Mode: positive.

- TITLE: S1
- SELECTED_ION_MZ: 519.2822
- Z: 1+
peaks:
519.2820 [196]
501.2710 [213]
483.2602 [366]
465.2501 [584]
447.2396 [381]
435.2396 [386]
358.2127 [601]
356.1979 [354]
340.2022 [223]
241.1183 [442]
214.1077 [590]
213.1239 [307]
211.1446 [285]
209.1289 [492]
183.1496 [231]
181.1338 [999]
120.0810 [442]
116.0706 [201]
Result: Ion C26H39N4O7+, likely [M+H]+ of C26H38N4O7; structure open. (p = 0.84). Eluted at 3.1 min.
Fragment ions: 116.0706 C5H10NO2+; 181.1338 C10H17N2O+; 183.1496 C10H19N2O+; 209.1289 C11H17N2O2+; 211.1446 C11H19N2O2+; 213.1239 C10H17N2O3+; 214.1077 C10H16NO4+; 241.1183 C11H17N2O4+; 340.2022 C20H26N3O2+; 356.1979 C20H26N3O3+; 358.2127 C20H28N3O3+; 465.2501 C26H33N4O4+ (loss of 3 H2O); 483.2602 C26H35N4O5+ (loss of 2 H2O); 501.2710 C26H37N4O6+ (loss of H2O); 519.2820 C26H39N4O7+ precursor

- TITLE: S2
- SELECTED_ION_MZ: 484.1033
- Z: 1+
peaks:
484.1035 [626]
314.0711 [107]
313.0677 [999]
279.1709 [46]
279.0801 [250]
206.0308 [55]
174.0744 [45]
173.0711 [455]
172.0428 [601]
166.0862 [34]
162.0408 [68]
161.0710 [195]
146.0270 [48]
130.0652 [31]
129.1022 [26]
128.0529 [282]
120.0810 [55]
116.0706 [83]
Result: Ion C20H26N3O5S3+, likely [M+H]+ of C20H25N3O5S3; structure open. Class: Carboxylic acids and derivatives. (p = 0.85). Eluted at 3.2 min.
Fragment ions: 116.0706 C5H10NO2+; 128.0529 C6H10NS+; 146.0270 C5H8NO2S+; 161.0710 C9H9N2O+; 172.0428 C7H10NO2S+; 173.0711 C10H9N2O+; 206.0308 C7H12NO2S2+; 279.0801 C13H15N2O3S+; 313.0677 C13H17N2O3S2+; 484.1035 C20H26N3O5S3+ precursor

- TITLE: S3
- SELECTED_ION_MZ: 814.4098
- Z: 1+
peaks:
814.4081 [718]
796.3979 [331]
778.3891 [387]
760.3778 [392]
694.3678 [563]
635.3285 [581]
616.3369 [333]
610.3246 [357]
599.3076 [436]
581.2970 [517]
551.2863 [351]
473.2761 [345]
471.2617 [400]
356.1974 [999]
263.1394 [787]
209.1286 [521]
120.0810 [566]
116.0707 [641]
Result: Losses from the precursor: H2O to 796.3979, 2 H2O to 778.3891, 3 H2O to 760.3778. Low-mass fragments fit 116.0707 C5H10NO2+. Eluted at 3.3 min.

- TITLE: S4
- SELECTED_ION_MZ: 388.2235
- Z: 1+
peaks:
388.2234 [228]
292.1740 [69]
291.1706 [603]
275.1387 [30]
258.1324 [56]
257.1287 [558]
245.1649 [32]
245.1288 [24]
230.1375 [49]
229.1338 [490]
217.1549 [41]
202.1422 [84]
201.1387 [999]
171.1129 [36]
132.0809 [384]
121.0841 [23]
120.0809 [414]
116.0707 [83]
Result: Ion C21H30N3O4+, likely [M+H]+ of C21H29N3O4; structure open. Class: Carboxylic acids and derivatives. (p = 0.87). Eluted at 3.4 min.
Fragment ions: 116.0707 C5H10NO2+; 132.0809 C9H10N+; 201.1387 C13H17N2+; 217.1549 C10H21N2O3+; 229.1338 C14H17N2O+; 257.1287 C15H17N2O2+; 291.1706 C16H23N2O3+ (loss of C5H7NO); 388.2234 C21H30N3O4+ precursor

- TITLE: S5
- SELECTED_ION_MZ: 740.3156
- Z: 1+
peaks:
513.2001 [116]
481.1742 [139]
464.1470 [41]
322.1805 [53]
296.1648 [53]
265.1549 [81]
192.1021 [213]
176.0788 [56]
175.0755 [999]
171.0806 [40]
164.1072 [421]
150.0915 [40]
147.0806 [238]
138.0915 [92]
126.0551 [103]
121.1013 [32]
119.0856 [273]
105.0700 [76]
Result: Ranked ion formulas (unconfirmed): C39H47N3NaO10+ 0.09. Low-mass fragments fit 164.1072 C10H14NO+, 138.0915 C8H12NO+, 126.0551 C6H8NO2+, 119.0856 C9H11+, 105.0700 C8H9+. Eluted at 3.4 min.

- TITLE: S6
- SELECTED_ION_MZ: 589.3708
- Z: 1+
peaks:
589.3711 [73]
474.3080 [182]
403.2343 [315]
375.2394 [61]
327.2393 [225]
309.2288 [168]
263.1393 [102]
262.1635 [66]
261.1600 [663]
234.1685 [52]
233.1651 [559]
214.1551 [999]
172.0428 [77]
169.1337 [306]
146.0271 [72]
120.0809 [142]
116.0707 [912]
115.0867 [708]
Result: [M+H]+ of C30H48N6O6; a weak lead is CC(C)CC(NC(=O)C(CCCN)NC(=O)C(N)C(C)C)C(=O)NC(Cc1ccccc1)C(=O)N1CCCC1C(=O)O or something close to it. (p = 0.52). Eluted at 3.4 min.
Fragment ions: 115.0867 C5H11N2O+; 116.0707 C5H10NO2+; 169.1337 C9H17N2O+; 214.1551 C10H20N3O2+; 233.1651 C14H21N2O+; 261.1600 C15H21N2O2+; 263.1393 C14H19N2O3+; 309.2288 C16H29N4O2+; 327.2393 C16H31N4O3+; 375.2394 C20H31N4O3+; 403.2343 C21H31N4O4+; 474.3080 C25H40N5O4+; 589.3711 C30H49N6O6+ precursor
Possible structures for C30H48N6O6 [M+H]+ (probability): 0.16 CC(C)CC(NC(=O)C(CCCN)NC(=O)C(N)C(C)C)C(=O)NC(Cc1ccccc1)C(=O)N1CCCC1C(=O)O; 0.84 other

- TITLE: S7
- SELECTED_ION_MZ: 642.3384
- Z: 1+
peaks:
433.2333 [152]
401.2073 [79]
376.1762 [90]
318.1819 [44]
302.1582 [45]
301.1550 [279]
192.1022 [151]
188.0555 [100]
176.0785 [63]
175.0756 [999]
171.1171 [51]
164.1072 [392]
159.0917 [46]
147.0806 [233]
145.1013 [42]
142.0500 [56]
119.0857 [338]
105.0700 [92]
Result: Ranked ion formulas (unconfirmed): C34H48N3O9+ 0.14. Low-mass fragments fit 171.1171 C13H15+, 164.1072 C10H14NO+, 142.0500 C6H8NO3+, 119.0857 C9H11+, 105.0700 C8H9+. Eluted at 3.5 min.

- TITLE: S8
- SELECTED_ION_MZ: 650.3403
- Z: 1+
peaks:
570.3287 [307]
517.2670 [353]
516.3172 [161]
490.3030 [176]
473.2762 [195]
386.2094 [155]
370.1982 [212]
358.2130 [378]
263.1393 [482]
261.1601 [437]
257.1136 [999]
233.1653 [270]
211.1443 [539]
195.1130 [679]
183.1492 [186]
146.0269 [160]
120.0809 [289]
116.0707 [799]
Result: Low-mass fragments fit 116.0707 C5H10NO2+. Eluted at 3.5 min.

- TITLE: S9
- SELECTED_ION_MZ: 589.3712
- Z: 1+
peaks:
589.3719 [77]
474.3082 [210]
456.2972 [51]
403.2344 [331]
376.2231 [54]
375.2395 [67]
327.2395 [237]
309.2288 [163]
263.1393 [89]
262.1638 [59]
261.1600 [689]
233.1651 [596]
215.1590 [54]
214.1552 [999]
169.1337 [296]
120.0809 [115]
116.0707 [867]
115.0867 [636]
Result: [M+H]+ of C30H48N6O6; a weak lead is CC(C)CC(NC(=O)C(CCCN)NC(=O)C(N)C(C)C)C(=O)NC(Cc1ccccc1)C(=O)N1CCCC1C(=O)O or something close to it. Class: Polypeptides. (p = 0.52). Eluted at 3.5 min.
Fragment ions: 115.0867 C5H11N2O+; 116.0707 C5H10NO2+; 169.1337 C9H17N2O+; 214.1552 C10H20N3O2+; 233.1651 C14H21N2O+; 261.1600 C15H21N2O2+; 263.1393 C14H19N2O3+; 309.2288 C16H29N4O2+; 327.2395 C16H31N4O3+; 375.2395 C20H31N4O3+; 376.2231 C20H30N3O4+; 403.2344 C21H31N4O4+; 456.2972 C25H38N5O3+; 474.3082 C25H40N5O4+; 589.3719 C30H49N6O6+ precursor
Possible structures for C30H48N6O6 [M+H]+ (probability): 0.16 CC(C)CC(NC(=O)C(CCCN)NC(=O)C(N)C(C)C)C(=O)NC(Cc1ccccc1)C(=O)N1CCCC1C(=O)O; 0.84 other

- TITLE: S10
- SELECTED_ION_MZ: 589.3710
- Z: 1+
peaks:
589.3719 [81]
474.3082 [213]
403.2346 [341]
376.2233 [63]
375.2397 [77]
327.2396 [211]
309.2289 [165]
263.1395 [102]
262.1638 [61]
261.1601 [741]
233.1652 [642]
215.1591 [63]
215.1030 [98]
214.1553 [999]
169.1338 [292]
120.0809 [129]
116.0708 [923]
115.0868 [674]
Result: [M+H]+ of C30H48N6O6; a weak lead is CC(C)CC(NC(=O)C(CCCN)NC(=O)C(N)C(C)C)C(=O)NC(Cc1ccccc1)C(=O)N1CCCC1C(=O)O or something close to it. Class: Polypeptides. (p = 0.52). Eluted at 3.6 min.
Fragment ions: 115.0868 C5H11N2O+; 116.0708 C5H10NO2+; 169.1338 C9H17N2O+; 214.1553 C10H20N3O2+; 215.1030 C9H15N2O4+; 233.1652 C14H21N2O+; 261.1601 C15H21N2O2+; 263.1395 C14H19N2O3+; 309.2289 C16H29N4O2+; 327.2396 C16H31N4O3+; 375.2397 C20H31N4O3+; 376.2233 C20H30N3O4+; 403.2346 C21H31N4O4+; 474.3082 C25H40N5O4+; 589.3719 C30H49N6O6+ precursor
Possible structures for C30H48N6O6 [M+H]+ (probability): 0.16 CC(C)CC(NC(=O)C(CCCN)NC(=O)C(N)C(C)C)C(=O)NC(Cc1ccccc1)C(=O)N1CCCC1C(=O)O; 0.84 other

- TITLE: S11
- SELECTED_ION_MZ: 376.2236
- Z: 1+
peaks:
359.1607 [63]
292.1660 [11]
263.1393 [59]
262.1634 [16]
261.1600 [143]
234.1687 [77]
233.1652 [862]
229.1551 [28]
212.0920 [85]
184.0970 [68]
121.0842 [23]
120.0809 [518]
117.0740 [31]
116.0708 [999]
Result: Ion C20H30N3O4+, likely [M+H]+ of C20H29N3O4; structure open. (p = 0.99). Eluted at 3.6 min.
Fragment ions: 116.0708 C5H10NO2+; 184.0970 C9H14NO3+; 212.0920 C10H14NO4+; 233.1652 C14H21N2O+; 261.1600 C15H21N2O2+; 263.1393 C14H19N2O3+
Possible structures for C20H29N3O4 [M+H]+ (probability): 0.09 Phe-Ile-Pro, CCC(C)C(NC(=O)C(N)Cc1ccccc1)C(=O)N1CCCC1C(=O)O; 0.06 Phe-Leu-Pro, CC(C)CC(NC(=O)C(N)Cc1ccccc1)C(=O)N1CCCC1C(=O)O; 0.85 other

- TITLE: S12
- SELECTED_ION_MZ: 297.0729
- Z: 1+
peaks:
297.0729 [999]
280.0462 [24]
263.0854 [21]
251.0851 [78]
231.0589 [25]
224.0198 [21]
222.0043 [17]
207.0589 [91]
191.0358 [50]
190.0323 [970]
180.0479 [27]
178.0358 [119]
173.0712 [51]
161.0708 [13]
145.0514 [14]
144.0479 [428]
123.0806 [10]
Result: Likely OCC1CSC(C2CSC(c3ccccc3O)=N2)N1 (C13H16N2O2S2, [M+H]+). Class: Phenols. (p = 0.78). Eluted at 3.7 min.
Fragment ions: 144.0479 C6H10NOS+; 173.0712 C10H9N2O+; 178.0358 C6H12NOS2+; 190.0323 C10H8NOS+; 207.0589 C10H11N2OS+ (loss of C3H6OS); 251.0851 C12H15N2O2S+ (loss of CH2S); 297.0729 C13H17N2O2S2+ precursor
Possible structures for C13H16N2O2S2 [M+H]+ (probability): 0.78 OCC1CSC(C2CSC(c3ccccc3O)=N2)N1; 0.22 other

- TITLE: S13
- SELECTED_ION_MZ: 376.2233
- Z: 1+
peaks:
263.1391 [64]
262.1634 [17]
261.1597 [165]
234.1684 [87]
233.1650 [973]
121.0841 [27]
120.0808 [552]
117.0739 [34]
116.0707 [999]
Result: Ion C20H30N3O4+, likely [M+H]+ of C20H29N3O4; structure open. Class: Carboxylic acids and derivatives. (p = 1.00). Eluted at 3.7 min.
Fragment ions: 116.0707 C5H10NO2+; 233.1650 C14H21N2O+; 261.1597 C15H21N2O2+; 263.1391 C14H19N2O3+
Possible structures for C20H29N3O4 [M+H]+ (probability): 0.09 Phe-Ile-Pro, CCC(C)C(NC(=O)C(N)Cc1ccccc1)C(=O)N1CCCC1C(=O)O; 0.06 Phe-Leu-Pro, CC(C)CC(NC(=O)C(N)Cc1ccccc1)C(=O)N1CCCC1C(=O)O; 0.85 other

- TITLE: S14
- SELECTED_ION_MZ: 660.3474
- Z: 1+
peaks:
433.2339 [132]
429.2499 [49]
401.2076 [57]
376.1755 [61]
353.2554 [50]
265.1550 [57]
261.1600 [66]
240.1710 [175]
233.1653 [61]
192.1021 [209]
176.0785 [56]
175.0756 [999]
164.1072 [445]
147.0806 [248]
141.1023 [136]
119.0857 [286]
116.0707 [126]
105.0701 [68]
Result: Low-mass fragments fit 164.1072 C10H14NO+, 141.1023 C7H13N2O+, 119.0857 C9H11+, 116.0707 C5H10NO2+, 105.0701 C8H9+. Eluted at 3.7 min.

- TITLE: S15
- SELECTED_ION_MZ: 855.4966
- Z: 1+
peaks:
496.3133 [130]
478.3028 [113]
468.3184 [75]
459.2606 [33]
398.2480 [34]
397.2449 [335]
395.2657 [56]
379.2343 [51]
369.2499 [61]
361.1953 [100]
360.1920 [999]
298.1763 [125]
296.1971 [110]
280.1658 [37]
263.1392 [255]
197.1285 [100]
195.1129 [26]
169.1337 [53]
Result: [M+H]+ of C43H66N8O10; a weak lead is CC(C)C(NC(=O)C(NC(=O)C1CCCN1C(=O)C(N)C(C)O)C(C)C)C(=O)NC(C(=O)N1CCCC1C(=O)N1CCCC1C(=O)NC(Cc1ccccc1)C(=O)O)C(C)C or something close to it. Class: Polypeptides. (p = 0.63). Eluted at 3.8 min.
Fragment ions: 169.1337 C9H17N2O+; 197.1285 C10H17N2O2+; 263.1392 C14H19N2O3+; 296.1971 C15H26N3O3+; 298.1763 C14H24N3O4+
Possible structures for C43H66N8O10 [M+H]+ (probability): 0.63 CC(C)C(NC(=O)C(NC(=O)C1CCCN1C(=O)C(N)C(C)O)C(C)C)C(=O)NC(C(=O)N1CCCC1C(=O)N1CCCC1C(=O)NC(Cc1ccccc1)C(=O)O)C(C)C; 0.37 other

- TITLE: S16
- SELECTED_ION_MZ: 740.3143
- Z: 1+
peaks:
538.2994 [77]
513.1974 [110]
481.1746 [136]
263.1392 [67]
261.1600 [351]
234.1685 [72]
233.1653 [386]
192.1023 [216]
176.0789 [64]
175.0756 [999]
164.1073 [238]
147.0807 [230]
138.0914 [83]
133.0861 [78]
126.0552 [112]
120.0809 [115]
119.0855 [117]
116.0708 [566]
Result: Ranked ion formulas (unconfirmed): C39H47N3NaO10+ 0.23. Low-mass fragments fit 164.1073 C10H14NO+, 138.0914 C8H12NO+, 133.0861 C6H13O3+, 126.0552 C6H8NO2+, 119.0855 C9H11+, 116.0708 C5H10NO2+. Eluted at 3.8 min.

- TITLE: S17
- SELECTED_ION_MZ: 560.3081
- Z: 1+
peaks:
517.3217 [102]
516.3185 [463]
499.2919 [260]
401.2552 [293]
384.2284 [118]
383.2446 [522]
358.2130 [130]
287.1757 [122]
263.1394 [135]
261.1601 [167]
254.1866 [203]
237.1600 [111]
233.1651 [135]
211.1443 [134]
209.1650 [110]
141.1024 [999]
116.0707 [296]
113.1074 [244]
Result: Ion C28H42N5O7+, likely [M+H]+ of C28H41N5O7; structure open. (p = 0.86). Eluted at 3.8 min.
Fragment ions: 113.1074 C6H13N2+; 116.0707 C5H10NO2+; 141.1024 C7H13N2O+; 209.1650 C12H21N2O+; 211.1443 C11H19N2O2+; 233.1651 C14H21N2O+; 237.1600 C13H21N2O2+; 254.1866 C13H24N3O2+; 261.1601 C15H21N2O2+; 263.1394 C14H19N2O3+; 287.1757 C17H23N2O2+; 358.2130 C20H28N3O3+; 384.2284 C22H30N3O3+; 499.2919 C27H39N4O5+ (loss of CH3NO2); 516.3185 C27H42N5O5+ (loss of CO2)

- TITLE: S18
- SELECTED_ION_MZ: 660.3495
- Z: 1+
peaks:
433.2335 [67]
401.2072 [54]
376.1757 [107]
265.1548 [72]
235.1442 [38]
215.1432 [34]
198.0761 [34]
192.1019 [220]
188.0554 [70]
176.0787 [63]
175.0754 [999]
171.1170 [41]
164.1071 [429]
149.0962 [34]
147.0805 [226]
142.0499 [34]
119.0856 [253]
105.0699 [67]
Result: Ranked ion formulas (unconfirmed): C34H50N3O10+ 0.14. Low-mass fragments fit 164.1071 C10H14NO+, 119.0856 C9H11+, 105.0699 C8H9+. Eluted at 3.8 min.

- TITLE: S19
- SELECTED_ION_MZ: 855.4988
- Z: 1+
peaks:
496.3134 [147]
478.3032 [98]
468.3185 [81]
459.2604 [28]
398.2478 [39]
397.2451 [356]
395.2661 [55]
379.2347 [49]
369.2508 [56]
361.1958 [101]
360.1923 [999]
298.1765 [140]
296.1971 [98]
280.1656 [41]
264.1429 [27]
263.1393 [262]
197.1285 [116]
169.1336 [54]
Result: [M+H]+ of C43H66N8O10; a weak lead is CC(C)C(NC(=O)C(NC(=O)C1CCCN1C(=O)C(N)C(C)O)C(C)C)C(=O)NC(C(=O)N1CCCC1C(=O)N1CCCC1C(=O)NC(Cc1ccccc1)C(=O)O)C(C)C or something close to it. Class: Polypeptides. (p = 0.63). Eluted at 3.9 min.
Fragment ions: 169.1336 C9H17N2O+; 197.1285 C10H17N2O2+; 263.1393 C14H19N2O3+; 280.1656 C14H22N3O3+; 296.1971 C15H26N3O3+; 298.1765 C14H24N3O4+
Possible structures for C43H66N8O10 [M+H]+ (probability): 0.63 CC(C)C(NC(=O)C(NC(=O)C1CCCN1C(=O)C(N)C(C)O)C(C)C)C(=O)NC(C(=O)N1CCCC1C(=O)N1CCCC1C(=O)NC(Cc1ccccc1)C(=O)O)C(C)C; 0.37 other

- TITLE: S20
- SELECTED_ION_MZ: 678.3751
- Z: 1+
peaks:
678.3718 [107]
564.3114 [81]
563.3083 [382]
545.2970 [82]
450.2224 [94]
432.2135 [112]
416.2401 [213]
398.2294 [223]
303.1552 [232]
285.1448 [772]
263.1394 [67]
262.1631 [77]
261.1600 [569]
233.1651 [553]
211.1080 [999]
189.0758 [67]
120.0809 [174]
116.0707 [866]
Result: Low-mass fragments fit 116.0707 C5H10NO2+. Eluted at 3.9 min.

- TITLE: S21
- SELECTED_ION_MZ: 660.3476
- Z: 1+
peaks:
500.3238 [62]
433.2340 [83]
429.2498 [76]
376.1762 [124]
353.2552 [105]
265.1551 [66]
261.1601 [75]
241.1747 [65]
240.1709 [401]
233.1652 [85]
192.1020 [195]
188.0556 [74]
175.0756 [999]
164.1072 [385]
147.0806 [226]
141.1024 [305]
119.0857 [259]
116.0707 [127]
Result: Low-mass fragments fit 164.1072 C10H14NO+, 141.1024 C7H13N2O+, 119.0857 C9H11+, 116.0707 C5H10NO2+. Eluted at 3.9 min.

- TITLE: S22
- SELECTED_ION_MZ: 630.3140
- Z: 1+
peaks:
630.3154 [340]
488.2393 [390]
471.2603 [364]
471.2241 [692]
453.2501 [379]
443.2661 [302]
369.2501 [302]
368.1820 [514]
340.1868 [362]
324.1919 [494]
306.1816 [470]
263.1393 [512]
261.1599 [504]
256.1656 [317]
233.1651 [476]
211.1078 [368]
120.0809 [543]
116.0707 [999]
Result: Tentative composition C31H44N5O9+. (p = 0.56). Eluted at 3.9 min.
Fragment ions: 116.0707 C5H10NO2+; 211.1078 C10H15N2O3+; 233.1651 C14H21N2O+; 256.1656 C12H22N3O3+; 261.1599 C15H21N2O2+; 263.1393 C14H19N2O3+; 306.1816 C16H24N3O3+; 324.1919 C16H26N3O4+; 340.1868 C16H26N3O5+; 368.1820 C17H26N3O6+; 471.2241 C24H31N4O6+; 488.2393 C25H34N3O7+; 630.3154 C31H44N5O9+ precursor

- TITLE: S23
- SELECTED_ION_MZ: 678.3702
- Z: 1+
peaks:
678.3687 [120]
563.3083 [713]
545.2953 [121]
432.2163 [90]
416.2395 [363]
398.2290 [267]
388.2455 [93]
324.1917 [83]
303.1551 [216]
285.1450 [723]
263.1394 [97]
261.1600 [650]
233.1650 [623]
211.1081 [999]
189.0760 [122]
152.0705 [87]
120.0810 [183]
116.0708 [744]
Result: Low-mass fragments fit 152.0705 C8H10NO2+, 116.0708 C5H10NO2+. Eluted at 4.0 min.

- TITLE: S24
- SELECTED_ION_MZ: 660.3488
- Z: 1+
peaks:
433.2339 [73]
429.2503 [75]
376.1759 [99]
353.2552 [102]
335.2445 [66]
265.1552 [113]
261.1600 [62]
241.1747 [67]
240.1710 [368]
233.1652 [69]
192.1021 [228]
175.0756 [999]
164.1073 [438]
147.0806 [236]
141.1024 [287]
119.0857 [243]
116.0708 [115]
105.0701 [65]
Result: Ranked ion formulas (unconfirmed): C34H50N3O10+ 0.14. Low-mass fragments fit 164.1073 C10H14NO+, 141.1024 C7H13N2O+, 119.0857 C9H11+, 116.0708 C5H10NO2+, 105.0701 C8H9+. Eluted at 4.0 min.

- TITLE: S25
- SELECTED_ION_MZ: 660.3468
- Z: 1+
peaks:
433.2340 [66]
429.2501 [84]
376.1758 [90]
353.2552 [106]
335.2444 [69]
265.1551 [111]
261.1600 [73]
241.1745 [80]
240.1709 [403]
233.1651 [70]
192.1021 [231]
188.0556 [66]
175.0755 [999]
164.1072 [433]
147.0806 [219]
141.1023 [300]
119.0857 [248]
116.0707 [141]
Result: Low-mass fragments fit 164.1072 C10H14NO+, 141.1023 C7H13N2O+, 119.0857 C9H11+, 116.0707 C5H10NO2+. Eluted at 4.0 min.

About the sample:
Organism: Brevibacillus sp. BC25
Mass spectrometer: Q Exactive
Study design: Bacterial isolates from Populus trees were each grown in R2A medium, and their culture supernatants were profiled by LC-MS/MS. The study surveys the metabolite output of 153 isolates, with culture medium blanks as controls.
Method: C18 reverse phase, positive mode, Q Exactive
Material: culture supernatant
Medium: R2A
Strain: Brevibacillus sp. BC25
Extract: methanol-water (1:1)
Dataset: Populus trees 153 microbial isolates
Accession: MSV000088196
